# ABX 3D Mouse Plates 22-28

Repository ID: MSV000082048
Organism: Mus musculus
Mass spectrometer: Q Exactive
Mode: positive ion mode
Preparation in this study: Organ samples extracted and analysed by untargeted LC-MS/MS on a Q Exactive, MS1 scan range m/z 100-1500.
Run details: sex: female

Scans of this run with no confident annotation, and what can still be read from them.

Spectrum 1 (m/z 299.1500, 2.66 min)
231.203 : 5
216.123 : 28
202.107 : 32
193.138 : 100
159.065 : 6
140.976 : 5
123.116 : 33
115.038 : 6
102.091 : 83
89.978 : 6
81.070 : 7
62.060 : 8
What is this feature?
Small ions: 159.065 C7H11O4+, 123.116 C9H15+, 115.038 C5H7O3+, 102.091 C5H12NO+, 81.070 C6H9+, 62.060 C2H8NO+.

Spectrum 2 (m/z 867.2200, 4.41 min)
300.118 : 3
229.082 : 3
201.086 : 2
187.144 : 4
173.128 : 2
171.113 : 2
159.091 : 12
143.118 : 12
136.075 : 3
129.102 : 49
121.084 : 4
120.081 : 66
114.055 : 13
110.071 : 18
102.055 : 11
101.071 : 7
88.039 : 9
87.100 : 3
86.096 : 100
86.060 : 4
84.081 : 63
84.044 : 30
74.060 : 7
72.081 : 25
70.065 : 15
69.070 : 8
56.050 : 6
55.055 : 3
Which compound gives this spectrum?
Small ions: 159.091 C10H11N2+, 143.118 C7H15N2O+, 129.102 C6H13N2O+, 120.081 C8H10N+, 114.055 C5H8NO2+, 110.071 C5H8N3+, 102.055 C4H8NO2+, 101.071 C4H9N2O+, 88.039 C3H6NO2+, 86.096 C5H12N+, 84.081 C5H10N+, 84.044 C4H6NO+, 74.060 C3H8NO+, 72.081 C4H10N+, 70.065 C4H8N+, 69.070 C5H9+, 56.050 C3H6N+. Commonly read as 120.081 (phenylalanine immonium), 110.071 (histidine immonium), 86.096 (leucine or isoleucine immonium), though other structures fit.

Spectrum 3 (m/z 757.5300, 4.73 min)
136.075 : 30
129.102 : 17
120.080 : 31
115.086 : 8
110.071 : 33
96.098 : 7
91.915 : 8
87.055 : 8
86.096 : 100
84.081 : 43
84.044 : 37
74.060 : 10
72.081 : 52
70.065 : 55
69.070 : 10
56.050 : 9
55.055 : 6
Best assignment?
Small ions: 136.075 C8H10NO+, 120.080 C8H10N+, 115.086 C5H11N2O+, 110.071 C5H8N3+, 87.055 C3H7N2O+, 86.096 C5H12N+, 84.081 C5H10N+, 84.044 C4H6NO+, 74.060 C3H8NO+, 72.081 C4H10N+, 70.065 C4H8N+, 69.070 C5H9+, 56.050 C3H6N+, 55.055 C4H7+. Commonly read as 136.075 (tyrosine immonium), 120.080 (phenylalanine immonium), 110.071 (histidine immonium), though other structures fit.

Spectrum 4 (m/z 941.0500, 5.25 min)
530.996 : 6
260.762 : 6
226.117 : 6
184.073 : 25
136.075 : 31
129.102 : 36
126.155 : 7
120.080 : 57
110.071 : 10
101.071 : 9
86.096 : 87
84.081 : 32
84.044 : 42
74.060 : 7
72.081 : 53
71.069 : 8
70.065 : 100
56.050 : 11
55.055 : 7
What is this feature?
Small ions: 136.075 C8H10NO+, 129.102 C6H13N2O+, 120.080 C8H10N+, 110.071 C5H8N3+, 101.071 C4H9N2O+, 86.096 C5H12N+, 84.081 C5H10N+, 84.044 C4H6NO+, 74.060 C3H8NO+, 72.081 C4H10N+, 70.065 C4H8N+, 56.050 C3H6N+, 55.055 C4H7+. Commonly read as 136.075 (tyrosine immonium), 120.080 (phenylalanine immonium), 84.081 (lysine or pipecolate immonium), though other structures fit.

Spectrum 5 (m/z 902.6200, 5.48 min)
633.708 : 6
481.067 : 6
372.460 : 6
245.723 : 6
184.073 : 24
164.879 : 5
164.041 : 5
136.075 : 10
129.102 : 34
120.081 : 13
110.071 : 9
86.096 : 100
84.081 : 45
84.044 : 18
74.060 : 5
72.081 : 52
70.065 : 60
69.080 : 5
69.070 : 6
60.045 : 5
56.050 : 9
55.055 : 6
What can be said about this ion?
Small ions: 136.075 C8H10NO+, 129.102 C6H13N2O+, 120.081 C8H10N+, 110.071 C5H8N3+, 86.096 C5H12N+, 84.081 C5H10N+, 84.044 C4H6NO+, 74.060 C3H8NO+, 72.081 C4H10N+, 70.065 C4H8N+, 69.070 C5H9+, 60.045 C2H6NO+, 56.050 C3H6N+, 55.055 C4H7+. Commonly read as 84.081 (lysine or pipecolate immonium), 84.044 (glutamate or glutamine fragment), 70.065 (proline immonium), though other structures fit.

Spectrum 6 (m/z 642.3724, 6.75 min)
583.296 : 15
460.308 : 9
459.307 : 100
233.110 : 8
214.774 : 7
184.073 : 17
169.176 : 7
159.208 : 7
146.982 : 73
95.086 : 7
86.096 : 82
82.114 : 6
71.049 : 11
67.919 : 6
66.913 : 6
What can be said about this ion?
Tentative composition C31H58NNaO9P+.
Assigned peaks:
  71.049 = C4H7O+
  86.096 = C5H12N+
  95.086 = C7H11+
  146.982 = C2H5NaO4P+

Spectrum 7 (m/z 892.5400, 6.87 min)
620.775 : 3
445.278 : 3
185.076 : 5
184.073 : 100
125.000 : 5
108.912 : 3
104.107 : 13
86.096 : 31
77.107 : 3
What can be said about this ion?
Small ions: 104.107 C5H14NO+, 86.096 C5H12N+.

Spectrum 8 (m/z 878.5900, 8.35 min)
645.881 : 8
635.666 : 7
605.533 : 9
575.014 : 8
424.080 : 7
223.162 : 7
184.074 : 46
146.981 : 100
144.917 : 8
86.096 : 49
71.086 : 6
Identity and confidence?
Tentative composition C47H86NNaO10P+. Another ion of the same compound would help confirm this.
Assigned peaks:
  71.086 = C5H11+
  86.096 = C5H12N+
  146.981 = C2H5NaO4P+
  605.533 = C35H73O7+
